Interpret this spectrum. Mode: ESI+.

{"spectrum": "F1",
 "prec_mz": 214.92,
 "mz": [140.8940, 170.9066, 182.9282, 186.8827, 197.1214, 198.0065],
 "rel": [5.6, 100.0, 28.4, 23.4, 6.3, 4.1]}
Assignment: Reads as inorganic or metal-containing ion. A better scan would help confirm this. Eluted at 1.6 min.

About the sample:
MS platform: LTQ Orbitrap Velos (Thermo Scientific)
Run details: run type: pooled QC
Project: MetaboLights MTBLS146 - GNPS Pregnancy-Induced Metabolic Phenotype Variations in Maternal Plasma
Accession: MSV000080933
